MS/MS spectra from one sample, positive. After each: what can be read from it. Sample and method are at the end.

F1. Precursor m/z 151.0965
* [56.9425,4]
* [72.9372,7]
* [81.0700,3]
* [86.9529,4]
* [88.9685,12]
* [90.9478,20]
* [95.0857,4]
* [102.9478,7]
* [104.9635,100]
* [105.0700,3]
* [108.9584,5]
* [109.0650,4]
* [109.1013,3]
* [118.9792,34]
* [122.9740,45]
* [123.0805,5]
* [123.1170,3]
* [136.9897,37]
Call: Likely formula C6H14O4 ([M+H]+, ion C6H15O4+). Some main peaks are unassigned, so the spectrum may be mixed. It comes off at 15.5 min.

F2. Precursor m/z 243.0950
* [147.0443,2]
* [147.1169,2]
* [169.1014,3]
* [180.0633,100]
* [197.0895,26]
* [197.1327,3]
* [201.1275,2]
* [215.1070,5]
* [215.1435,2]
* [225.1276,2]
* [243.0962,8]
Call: Best ion formula, uncertain: C8H14F3N2O3+. Class: Carboxylic acids and derivatives. A better scan would help confirm this. (p = 0.69). It comes off at 15.5 min.
Peak formulas, by exact mass: 243.0962 precursor; 197.0895 C7H12F3N2O+ loss of CH2O2; 180.0633 C7H9F3NO+ loss of CH5NO2
Candidates for C8H13F3N2O3 [M+H]+, with the chance of each: 0.28 N(6)-trifluoroacetyl-lysine, NC(CCCCNC(=O)C(F)(F)F)C(=O)O; 0.72 other

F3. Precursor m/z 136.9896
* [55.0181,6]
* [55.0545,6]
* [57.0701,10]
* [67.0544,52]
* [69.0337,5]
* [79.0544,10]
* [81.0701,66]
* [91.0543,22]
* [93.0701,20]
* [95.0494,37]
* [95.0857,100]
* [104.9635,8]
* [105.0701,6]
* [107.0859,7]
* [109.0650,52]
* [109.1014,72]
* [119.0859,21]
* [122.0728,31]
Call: Likely iron adduct ion: FeC2H9O3+. A better scan would help confirm this. (p = 0.95). It comes off at 15.5 min.

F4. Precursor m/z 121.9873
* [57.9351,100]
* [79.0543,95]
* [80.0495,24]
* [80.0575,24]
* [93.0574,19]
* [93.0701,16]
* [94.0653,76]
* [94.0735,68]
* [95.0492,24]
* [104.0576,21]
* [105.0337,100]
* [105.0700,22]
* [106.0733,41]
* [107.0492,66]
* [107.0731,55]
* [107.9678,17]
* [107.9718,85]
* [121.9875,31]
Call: Unknown. It comes off at 15.5 min.

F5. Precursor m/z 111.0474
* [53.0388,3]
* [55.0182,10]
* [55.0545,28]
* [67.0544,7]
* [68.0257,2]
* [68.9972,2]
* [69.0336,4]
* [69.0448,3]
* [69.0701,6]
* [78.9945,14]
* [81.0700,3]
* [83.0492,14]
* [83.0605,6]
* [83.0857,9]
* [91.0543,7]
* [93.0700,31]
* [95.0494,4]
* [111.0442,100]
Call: Unknown. It comes off at 15.5 min.

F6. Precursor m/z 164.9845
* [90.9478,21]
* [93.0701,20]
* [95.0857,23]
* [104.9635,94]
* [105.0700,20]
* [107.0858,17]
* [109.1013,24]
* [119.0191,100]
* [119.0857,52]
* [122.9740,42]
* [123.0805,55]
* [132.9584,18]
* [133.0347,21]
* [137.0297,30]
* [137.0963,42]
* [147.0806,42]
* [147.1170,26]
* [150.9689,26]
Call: Likely iron adduct ion: FeC3H9O4+. A better scan would help confirm this. (p = 0.95). It comes off at 15.6 min.

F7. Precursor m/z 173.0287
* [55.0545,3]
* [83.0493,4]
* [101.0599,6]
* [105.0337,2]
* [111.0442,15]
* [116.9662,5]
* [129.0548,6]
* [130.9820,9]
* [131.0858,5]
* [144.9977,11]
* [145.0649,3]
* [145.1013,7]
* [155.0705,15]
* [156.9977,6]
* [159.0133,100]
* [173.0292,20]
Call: Mass differences fit C2H4 to 144.9977. Small ions: 111.0442 C6H7O2+, 101.0599 C5H9O2+. It comes off at 15.6 min.

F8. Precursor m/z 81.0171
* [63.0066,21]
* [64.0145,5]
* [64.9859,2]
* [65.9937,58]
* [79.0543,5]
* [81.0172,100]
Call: Mass differences fit H2O to 63.0066. It comes off at 15.6 min.

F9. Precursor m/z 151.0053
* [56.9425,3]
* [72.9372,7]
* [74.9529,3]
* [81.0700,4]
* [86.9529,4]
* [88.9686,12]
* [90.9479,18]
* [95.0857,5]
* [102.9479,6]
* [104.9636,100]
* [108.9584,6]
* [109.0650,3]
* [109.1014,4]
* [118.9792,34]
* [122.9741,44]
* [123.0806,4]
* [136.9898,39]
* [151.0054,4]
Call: Reads as inorganic or metal-containing ion. (p = 0.80). It comes off at 15.6 min.

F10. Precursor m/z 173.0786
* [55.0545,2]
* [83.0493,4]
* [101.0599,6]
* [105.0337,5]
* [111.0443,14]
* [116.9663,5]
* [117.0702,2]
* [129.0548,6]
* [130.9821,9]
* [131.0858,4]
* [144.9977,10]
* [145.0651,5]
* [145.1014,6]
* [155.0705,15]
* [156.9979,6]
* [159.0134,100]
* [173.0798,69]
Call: Best ion formula, uncertain: C6H14NaO4+. Another ion of the same compound would help confirm this. It comes off at 15.6 min.

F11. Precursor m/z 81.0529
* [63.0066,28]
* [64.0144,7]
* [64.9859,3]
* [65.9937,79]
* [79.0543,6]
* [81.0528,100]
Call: Best ion formula, uncertain: C5H6N+. What was isolated is the M+1 isotope of that ion. It comes off at 15.6 min.

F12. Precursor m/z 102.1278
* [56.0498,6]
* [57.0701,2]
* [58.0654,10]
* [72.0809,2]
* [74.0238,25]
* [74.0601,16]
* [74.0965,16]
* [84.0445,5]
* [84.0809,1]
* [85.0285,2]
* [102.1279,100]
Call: Likely formula C6H15N ([M+H]+, ion C6H16N+). It comes off at 15.6 min.

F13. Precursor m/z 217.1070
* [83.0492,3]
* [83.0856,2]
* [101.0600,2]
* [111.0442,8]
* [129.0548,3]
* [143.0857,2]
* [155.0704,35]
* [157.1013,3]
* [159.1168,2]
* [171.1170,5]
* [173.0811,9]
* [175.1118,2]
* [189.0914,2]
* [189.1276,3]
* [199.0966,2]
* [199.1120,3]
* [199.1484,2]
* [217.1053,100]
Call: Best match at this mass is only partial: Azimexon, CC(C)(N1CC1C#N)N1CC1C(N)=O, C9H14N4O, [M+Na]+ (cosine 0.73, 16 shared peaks). Candidate ion formulas, none certain: C10H17O5+ (score 0.82, explains 59%). Top candidate: [M+H]+ of C10H16O5. Assuming C10H17O5+: fragments: 199.0966 C10H15O4+, 173.0811 C8H13O4+, 155.0704 C8H11O3+, 129.0548 C6H9O3+, 111.0442 C6H7O2+, 101.0600 C5H9O2+, 83.0856 C6H11+, 83.0492 C5H7O+. It comes off at 15.7 min.

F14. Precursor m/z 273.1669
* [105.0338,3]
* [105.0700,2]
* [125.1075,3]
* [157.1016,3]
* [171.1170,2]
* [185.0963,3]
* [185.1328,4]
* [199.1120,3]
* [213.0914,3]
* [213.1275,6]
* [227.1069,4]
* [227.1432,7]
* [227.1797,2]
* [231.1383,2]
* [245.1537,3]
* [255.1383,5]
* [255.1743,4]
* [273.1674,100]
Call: Small ions: 171.1170 C13H15+, 157.1016 C12H13+, 125.1075 C7H13N2+, 105.0700 C8H9+. It comes off at 15.7 min.

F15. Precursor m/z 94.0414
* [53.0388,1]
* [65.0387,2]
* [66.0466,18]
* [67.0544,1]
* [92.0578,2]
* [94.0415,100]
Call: Mass differences fit CO to 66.0466. Small ions: 65.0387 C5H5+, 53.0388 C4H5+. It comes off at 15.7 min.

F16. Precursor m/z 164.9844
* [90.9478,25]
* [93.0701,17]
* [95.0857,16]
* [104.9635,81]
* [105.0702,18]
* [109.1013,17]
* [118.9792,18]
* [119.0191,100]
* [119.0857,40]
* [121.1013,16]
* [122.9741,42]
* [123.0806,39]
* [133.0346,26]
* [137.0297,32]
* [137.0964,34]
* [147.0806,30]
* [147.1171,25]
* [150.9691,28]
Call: Likely iron adduct ion: FeC3H9O4+. A better scan would help confirm this. (p = 0.95). It comes off at 15.8 min.

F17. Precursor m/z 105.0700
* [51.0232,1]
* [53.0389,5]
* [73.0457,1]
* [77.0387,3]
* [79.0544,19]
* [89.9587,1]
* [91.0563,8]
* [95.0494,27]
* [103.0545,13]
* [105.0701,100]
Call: Composition C8H9+; not identified further. It comes off at 15.8 min.

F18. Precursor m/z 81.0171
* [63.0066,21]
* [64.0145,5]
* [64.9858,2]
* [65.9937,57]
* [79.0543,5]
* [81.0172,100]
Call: Mass differences fit H2O to 63.0066. It comes off at 15.8 min.

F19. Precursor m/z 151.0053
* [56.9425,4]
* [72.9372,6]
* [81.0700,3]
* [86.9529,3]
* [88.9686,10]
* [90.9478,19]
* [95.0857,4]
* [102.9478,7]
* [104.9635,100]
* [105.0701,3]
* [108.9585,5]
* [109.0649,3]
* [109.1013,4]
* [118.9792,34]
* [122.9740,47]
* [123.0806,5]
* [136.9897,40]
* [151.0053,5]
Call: Reads as inorganic or metal-containing ion. (p = 0.80). It comes off at 15.8 min.

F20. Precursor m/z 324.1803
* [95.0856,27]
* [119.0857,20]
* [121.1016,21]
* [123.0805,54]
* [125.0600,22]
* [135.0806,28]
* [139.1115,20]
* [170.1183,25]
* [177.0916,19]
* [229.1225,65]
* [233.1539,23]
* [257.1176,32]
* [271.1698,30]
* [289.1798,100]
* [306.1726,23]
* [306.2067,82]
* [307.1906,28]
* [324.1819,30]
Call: Best ion formula, uncertain: C17H26NO5+. (p = 0.87). It comes off at 15.8 min.
Peak formulas, by exact mass: 324.1819 precursor; 257.1176 C16H17O3+ loss of CH9NO2; 233.1539 C15H21O2+ loss of C2H5NO3; 229.1225 C15H17O2+ loss of C2H9NO3; 177.0916 C11H13O2+; 170.1183 C9H16NO2+; 139.1115 C9H15O+; 135.0806 C9H11O+; 125.0600 C7H9O2+; 123.0805 C8H11O+; 121.1016 C9H13+; 119.0857 C9H11+; 95.0856 C7H11+
Candidates for C17H22O5 [M+NH4]+, with the chance of each: 0.20 Matricin, CC(=O)OC1CC(C)=C2C=CC(C)(O)C2C2OC(=O)C(C)C12; 0.05 Gaillardin, C=C1C(=O)OC2C=C(C)C3C(OC(C)=O)CC(C)(O)C3CC12; 0.03 1beta-Acetoxy-8-hydroxyeudesma-3,7(11)-dien-8,12-olide, CC(=O)OC1CC=C(C)C2CC3=C(C)C(=O)OC3(O)CC12C; 0.72 other

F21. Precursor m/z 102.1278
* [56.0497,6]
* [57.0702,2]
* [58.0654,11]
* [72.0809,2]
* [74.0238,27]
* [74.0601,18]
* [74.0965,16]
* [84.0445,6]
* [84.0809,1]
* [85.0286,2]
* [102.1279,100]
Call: Likely formula C6H15N ([M+H]+, ion C6H16N+). It comes off at 15.8 min.

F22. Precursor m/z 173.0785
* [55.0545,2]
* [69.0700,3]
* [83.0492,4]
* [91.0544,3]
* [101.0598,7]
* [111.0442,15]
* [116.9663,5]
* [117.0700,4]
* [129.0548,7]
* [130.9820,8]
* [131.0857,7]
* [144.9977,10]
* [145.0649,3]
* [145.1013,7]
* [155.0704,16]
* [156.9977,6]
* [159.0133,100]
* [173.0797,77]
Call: Best ion formula, uncertain: C6H14NaO4+. Another ion of the same compound would help confirm this. It comes off at 15.8 min.

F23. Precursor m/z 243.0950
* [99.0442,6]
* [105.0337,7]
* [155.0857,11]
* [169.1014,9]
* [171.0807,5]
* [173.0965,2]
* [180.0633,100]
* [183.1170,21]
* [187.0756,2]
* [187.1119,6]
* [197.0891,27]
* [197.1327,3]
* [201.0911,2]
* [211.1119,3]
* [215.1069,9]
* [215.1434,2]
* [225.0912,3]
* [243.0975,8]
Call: Best ion formula, uncertain: C8H14F3N2O3+. The call may need more than this one scan. (p = 0.57). It comes off at 15.9 min.
Peak formulas, by exact mass: 243.0975 precursor; 197.0891 C7H12F3N2O+ loss of CH2O2; 180.0633 C7H9F3NO+ loss of CH5NO2; 105.0337 C7H5O+; 99.0442 C5H7O2+
Candidates for C8H13F3N2O3 [M+H]+, with the chance of each: 0.33 N(6)-trifluoroacetyl-lysine, NC(CCCCNC(=O)C(F)(F)F)C(=O)O; 0.67 other

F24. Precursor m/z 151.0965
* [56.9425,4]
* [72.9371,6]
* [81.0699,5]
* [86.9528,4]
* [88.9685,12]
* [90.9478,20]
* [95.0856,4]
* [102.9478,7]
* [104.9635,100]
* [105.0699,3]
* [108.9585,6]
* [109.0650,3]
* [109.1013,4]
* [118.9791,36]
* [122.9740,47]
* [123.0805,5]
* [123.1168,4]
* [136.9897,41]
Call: Likely formula C6H14O4 ([M+H]+, ion C6H15O4+). Some main peaks are unassigned, so the spectrum may be mixed. It comes off at 15.9 min.

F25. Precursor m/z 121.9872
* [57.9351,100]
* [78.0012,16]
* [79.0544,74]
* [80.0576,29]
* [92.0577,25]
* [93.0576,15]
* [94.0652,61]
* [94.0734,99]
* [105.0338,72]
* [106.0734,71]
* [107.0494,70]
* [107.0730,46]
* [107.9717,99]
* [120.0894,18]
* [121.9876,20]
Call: No confident match or formula. It comes off at 15.9 min.

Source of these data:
Mass spectrometer: Q Exactive HF
Preparation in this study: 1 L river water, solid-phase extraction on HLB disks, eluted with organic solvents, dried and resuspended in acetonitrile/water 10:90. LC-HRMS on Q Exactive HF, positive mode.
Setting: river, Luxembourg monitoring
Material: river surface water
Method: LC-HRMS Q Exactive HF, positive mode
Extract: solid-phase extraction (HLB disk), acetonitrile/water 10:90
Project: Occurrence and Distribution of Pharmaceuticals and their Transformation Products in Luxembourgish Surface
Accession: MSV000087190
